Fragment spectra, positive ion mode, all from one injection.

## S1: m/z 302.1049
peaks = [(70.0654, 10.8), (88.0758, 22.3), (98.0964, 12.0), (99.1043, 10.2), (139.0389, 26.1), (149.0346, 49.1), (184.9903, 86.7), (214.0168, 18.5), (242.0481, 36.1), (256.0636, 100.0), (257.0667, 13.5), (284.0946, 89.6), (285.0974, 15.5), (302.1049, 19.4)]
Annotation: [M+H]+ of C13H19NO5S, probably 4-[3-hydroxypropyl(propyl)sulfamoyl]benzoic acid, CCCN(CCCO)S(=O)(=O)c1ccc(C(=O)O)cc1. Class: Benzene and substituted derivatives. (p = 0.77). tR 3.1 min.
Peak formulas, by exact mass: 70.0654 C4H8N+; 88.0758 C4H10NO+; 98.0964 C6H12N+; 139.0389 C7H7O3+; 184.9903 C7H5O4S+ (*S(=O)(=O)c1ccc(C(=O)O)cc1); 214.0168 C8H8NO4S+ (C5H12O lost); 242.0481 C10H12NO4S+ (*N(CCC)S(=O)(=O)c1ccc(C(=O)O)cc1); 256.0636 C11H14NO4S+ (C2H6O lost); 284.0946 C13H18NO4S+ (H2O lost); 302.1049 precursor
Structure candidates for C13H19NO5S [M+H]+, most likely first: 4-[3-hydroxypropyl(propyl)sulfamoyl]benzoic acid, CCCN(CCCO)S(=O)(=O)c1ccc(C(=O)O)cc1, p=0.77; not listed, p=0.23

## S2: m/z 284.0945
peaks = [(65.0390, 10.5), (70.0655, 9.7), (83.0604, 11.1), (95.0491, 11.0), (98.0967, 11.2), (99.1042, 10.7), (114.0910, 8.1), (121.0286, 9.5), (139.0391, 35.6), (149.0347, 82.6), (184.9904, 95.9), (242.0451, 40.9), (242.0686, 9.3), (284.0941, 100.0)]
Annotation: Best ion formula, uncertain: C13H18NO4S+. Class: Benzene and substituted derivatives. (p = 0.68). tR 3.2 min.
Peak formulas, by exact mass: 65.0390 C5H5+; 70.0655 C4H8N+; 95.0491 C6H7O+; 98.0967 C6H12N+; 114.0910 C6H12NO+; 121.0286 C7H5O2+; 139.0391 C7H7O3+; 184.9904 C7H5O4S+ (C6H13N lost); 284.0941 precursor
Structure candidates for C13H17NO4S [M+H]+, most likely first: 4-[prop-2-enyl(propyl)sulfamoyl]benzoic acid, C=CCN(CCC)S(=O)(=O)c1ccc(C(=O)O)cc1 (in silico), p=0.15; not listed, p=0.85

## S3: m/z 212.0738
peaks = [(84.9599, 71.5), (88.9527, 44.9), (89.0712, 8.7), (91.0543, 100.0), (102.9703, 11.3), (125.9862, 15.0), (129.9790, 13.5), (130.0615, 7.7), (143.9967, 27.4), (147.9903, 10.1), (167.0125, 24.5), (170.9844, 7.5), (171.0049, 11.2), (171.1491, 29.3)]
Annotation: Small ions: 91.0543 C7H7+, 89.0712 C3H9N2O+. No formula scored well. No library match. tR 2.9 min.

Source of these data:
Sample origin: Rattus norvegicus
MS platform: Q Exactive
Preparation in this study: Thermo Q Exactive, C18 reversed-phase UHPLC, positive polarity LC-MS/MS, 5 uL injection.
Material: plasma
Method: C18 RP-UHPLC, Q Exactive, positive mode
